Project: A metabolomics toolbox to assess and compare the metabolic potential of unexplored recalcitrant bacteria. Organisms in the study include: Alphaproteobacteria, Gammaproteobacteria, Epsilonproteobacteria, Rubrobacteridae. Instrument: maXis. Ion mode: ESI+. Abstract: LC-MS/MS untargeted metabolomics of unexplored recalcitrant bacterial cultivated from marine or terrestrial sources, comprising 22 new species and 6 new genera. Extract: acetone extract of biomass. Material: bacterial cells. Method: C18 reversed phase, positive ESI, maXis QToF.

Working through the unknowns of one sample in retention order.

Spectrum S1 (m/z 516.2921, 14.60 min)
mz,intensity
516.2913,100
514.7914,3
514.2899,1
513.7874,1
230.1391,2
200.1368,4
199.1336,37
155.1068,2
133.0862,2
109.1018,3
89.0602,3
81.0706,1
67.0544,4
Fragments with one fitting formula: 109.1018 C8H13+, 89.0602 C4H9O2+, 67.0544 C5H7+. Formula candidates: C24H42N3O9+ (score 0.21, explains 74%).

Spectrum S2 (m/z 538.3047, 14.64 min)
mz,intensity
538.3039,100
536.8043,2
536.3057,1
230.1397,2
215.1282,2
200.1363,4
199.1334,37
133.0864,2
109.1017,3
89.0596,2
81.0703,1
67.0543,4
Fragments with one fitting formula: 133.0864 C6H13O3+, 109.1017 C8H13+, 89.0596 C4H9O2+, 67.0543 C5H7+.

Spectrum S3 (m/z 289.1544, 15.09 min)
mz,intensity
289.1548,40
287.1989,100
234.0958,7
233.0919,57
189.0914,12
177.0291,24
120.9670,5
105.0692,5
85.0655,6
Best ion formula, uncertain: C12H27NaO4P+.

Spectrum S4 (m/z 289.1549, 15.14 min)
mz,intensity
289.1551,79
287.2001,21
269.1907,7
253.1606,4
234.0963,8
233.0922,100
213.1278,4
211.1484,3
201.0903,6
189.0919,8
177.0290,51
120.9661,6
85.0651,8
Tentatively Triisobutyl phosphate, CC(C)COP(=O)(OCC(C)C)OCC(C)C (C12H27O4P, [M+Na]+). A better scan would help confirm this.
Peak assignments: m/z 85.0651 C5H9O+; m/z 177.0290 C4H11NaO4P+; m/z 233.0922 C8H19NaO4P+ (loss of C4H8); m/z 289.1551 C12H27NaO4P+ precursor
Chance of each structure for C12H27O4P [M+Na]+: Triisobutyl phosphate, CC(C)COP(=O)(OCC(C)C)OCC(C)C 66%; none of these 34%

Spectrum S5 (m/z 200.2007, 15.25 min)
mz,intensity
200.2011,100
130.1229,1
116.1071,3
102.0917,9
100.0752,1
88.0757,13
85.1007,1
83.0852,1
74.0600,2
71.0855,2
Likely Dodecanamide, CCCCCCCCCCCC(N)=O or a close isomer (C12H25NO, [M+H]+). Likely class: Fatty Acyls.
Peak assignments: m/z 71.0855 C5H11+; m/z 74.0600 C3H8NO+; m/z 83.0852 C6H11+; m/z 85.1007 C6H13+; m/z 88.0757 C4H10NO+; m/z 100.0752 C5H10NO+; m/z 102.0917 C5H12NO+ (loss of C7H14); m/z 116.1071 C6H14NO+ (loss of C6H12); m/z 130.1229 C7H16NO+ (loss of C5H10); m/z 200.2011 C12H26NO+ precursor
Chance of each structure for C12H25NO [M+H]+: Dodecanamide, CCCCCCCCCCCC(N)=O 82%; none of these 18%

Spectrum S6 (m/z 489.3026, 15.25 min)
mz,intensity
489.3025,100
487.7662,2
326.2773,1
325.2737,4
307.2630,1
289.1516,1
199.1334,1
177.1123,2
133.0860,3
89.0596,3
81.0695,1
Fragments with one fitting formula: 89.0596 C4H9O2+, 81.0695 C6H9+. Possible markers: 89.0596 (polyethylene glycol unit).

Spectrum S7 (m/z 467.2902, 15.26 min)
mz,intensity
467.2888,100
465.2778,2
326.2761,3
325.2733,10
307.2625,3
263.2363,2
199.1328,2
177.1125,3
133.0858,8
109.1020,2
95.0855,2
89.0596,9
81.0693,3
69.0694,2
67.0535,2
Fragments with one fitting formula: 109.1020 C8H13+, 95.0855 C7H11+, 89.0596 C4H9O2+, 81.0693 C6H9+, 69.0694 C5H9+, 67.0535 C5H7+. Possible markers: 89.0596 (polyethylene glycol unit).

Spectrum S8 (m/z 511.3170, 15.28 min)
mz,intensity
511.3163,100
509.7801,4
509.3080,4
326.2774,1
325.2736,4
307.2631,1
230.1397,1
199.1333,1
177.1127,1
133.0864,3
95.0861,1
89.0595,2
Fragments with one fitting formula: 133.0864 C6H13O3+, 95.0861 C7H11+, 89.0595 C4H9O2+. Possible markers: 133.0864 (polyethylene glycol unit), 89.0595 (polyethylene glycol unit).

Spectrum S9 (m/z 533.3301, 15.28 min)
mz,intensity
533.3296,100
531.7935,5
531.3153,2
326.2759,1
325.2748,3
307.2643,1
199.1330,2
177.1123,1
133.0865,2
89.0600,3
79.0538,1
Fragments with one fitting formula: 133.0865 C6H13O3+, 89.0600 C4H9O2+, 79.0538 C6H7+. Possible markers: 133.0865 (polyethylene glycol unit), 89.0600 (polyethylene glycol unit).

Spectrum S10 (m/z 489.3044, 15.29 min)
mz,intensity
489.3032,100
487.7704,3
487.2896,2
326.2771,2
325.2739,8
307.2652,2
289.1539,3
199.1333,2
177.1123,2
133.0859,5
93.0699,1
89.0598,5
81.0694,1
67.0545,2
Fragments with one fitting formula: 93.0699 C7H9+, 89.0598 C4H9O2+, 81.0694 C6H9+, 67.0545 C5H7+. Possible markers: 89.0598 (polyethylene glycol unit).

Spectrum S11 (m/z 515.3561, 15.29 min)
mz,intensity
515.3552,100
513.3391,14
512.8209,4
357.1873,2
Best ion formula, uncertain: C26H52NaO8+.

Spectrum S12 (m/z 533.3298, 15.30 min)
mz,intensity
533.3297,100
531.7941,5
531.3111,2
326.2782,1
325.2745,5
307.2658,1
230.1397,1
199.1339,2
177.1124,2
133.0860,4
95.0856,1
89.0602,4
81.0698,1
Fragments with one fitting formula: 95.0856 C7H11+, 89.0602 C4H9O2+, 81.0698 C6H9+. Possible markers: 89.0602 (polyethylene glycol unit).

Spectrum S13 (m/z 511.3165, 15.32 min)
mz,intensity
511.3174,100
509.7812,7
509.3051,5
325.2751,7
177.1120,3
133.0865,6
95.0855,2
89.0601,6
Fragments with one fitting formula: 133.0865 C6H13O3+, 95.0855 C7H11+, 89.0601 C4H9O2+. Possible markers: 133.0865 (polyethylene glycol unit), 89.0601 (polyethylene glycol unit).

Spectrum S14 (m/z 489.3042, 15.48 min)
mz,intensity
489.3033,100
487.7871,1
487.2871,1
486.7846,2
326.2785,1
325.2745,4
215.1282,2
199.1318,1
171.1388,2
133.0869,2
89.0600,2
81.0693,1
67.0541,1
Fragments with one fitting formula: 171.1388 C10H19O2+, 133.0869 C6H13O3+, 89.0600 C4H9O2+, 81.0693 C6H9+, 67.0541 C5H7+. Possible markers: 133.0869 (polyethylene glycol unit), 89.0600 (polyethylene glycol unit). Formula candidates: C23H46NaO9+ (score 0.25, explains 78%).

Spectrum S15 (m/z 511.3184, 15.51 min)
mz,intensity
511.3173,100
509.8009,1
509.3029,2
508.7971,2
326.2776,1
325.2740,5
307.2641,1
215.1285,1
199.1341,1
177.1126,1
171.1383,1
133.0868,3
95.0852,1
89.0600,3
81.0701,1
Fragments with one fitting formula: 133.0868 C6H13O3+, 95.0852 C7H11+, 89.0600 C4H9O2+, 81.0701 C6H9+. Possible markers: 133.0868 (polyethylene glycol unit), 89.0600 (polyethylene glycol unit).

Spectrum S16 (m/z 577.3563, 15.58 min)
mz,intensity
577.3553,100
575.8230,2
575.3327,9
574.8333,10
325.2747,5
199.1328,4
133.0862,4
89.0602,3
Fragments with one fitting formula: 133.0862 C6H13O3+, 89.0602 C4H9O2+. Possible markers: 133.0862 (polyethylene glycol unit), 89.0602 (polyethylene glycol unit).

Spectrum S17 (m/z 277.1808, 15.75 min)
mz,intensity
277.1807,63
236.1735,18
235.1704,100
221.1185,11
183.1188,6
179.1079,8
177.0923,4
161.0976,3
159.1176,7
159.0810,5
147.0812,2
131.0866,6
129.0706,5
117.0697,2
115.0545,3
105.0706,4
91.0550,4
Ion C17H25O3+, likely [M+H]+ of C17H24O3; structure open.
Peak assignments: m/z 91.0550 C7H7+; m/z 105.0706 C8H9+; m/z 129.0706 C10H9+; m/z 131.0866 C10H11+; m/z 159.0810 C11H11O+; m/z 159.1176 C12H15+; m/z 177.0923 C11H13O2+; m/z 179.1079 C11H15O2+ (loss of C6H10O); m/z 221.1185 C13H17O3+ (loss of C4H8); m/z 235.1704 C15H23O2+ (loss of C2H2O); m/z 277.1807 C17H25O3+ precursor
Chance of each structure for C17H24O3 [M+H]+: (2,6-ditert-butyl-4-formylphenyl) acetate, CC(=O)Oc1c(C(C)(C)C)cc(C=O)cc1C(C)(C)C 7%; (3,6-ditert-butyl-2-formylphenyl) acetate, CC(=O)Oc1c(C(C)(C)C)ccc(C(C)(C)C)c1C=O 4%; C=C1C(C2C(CCC(C)=O)C2(C)C)=CCC1OC(C)=O 4%; none of these 85%

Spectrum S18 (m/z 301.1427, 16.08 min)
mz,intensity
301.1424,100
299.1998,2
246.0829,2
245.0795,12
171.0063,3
Likely Dibutyl phthalate, CCCCOC(=O)c1ccccc1C(=O)OCCCC or a close isomer (C16H22O4, [M+Na]+).
Peak assignments: m/z 245.0795 C12H14NaO4+ (loss of C4H8); m/z 301.1424 C16H22NaO4+ precursor
Chance of each structure for C16H22O4 [M+Na]+: Dibutyl phthalate, CCCCOC(=O)c1ccccc1C(=O)OCCCC 73%; Diisobutyl phthalate, CC(C)COC(=O)c1ccccc1C(=O)OCC(C)C 9%; none of these 18%

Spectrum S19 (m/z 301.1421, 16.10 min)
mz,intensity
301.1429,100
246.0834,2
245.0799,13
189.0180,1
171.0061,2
Likely Dibutyl phthalate, CCCCOC(=O)c1ccccc1C(=O)OCCCC or a close isomer (C16H22O4, [M+Na]+). Likely class: Benzene and substituted derivatives.
Peak assignments: m/z 245.0799 C12H14NaO4+ (loss of C4H8); m/z 301.1429 C16H22NaO4+ precursor
Chance of each structure for C16H22O4 [M+Na]+: Dibutyl phthalate, CCCCOC(=O)c1ccccc1C(=O)OCCCC 74%; Diisobutyl phthalate, CC(C)COC(=O)c1ccccc1C(=O)OCC(C)C 9%; none of these 17%
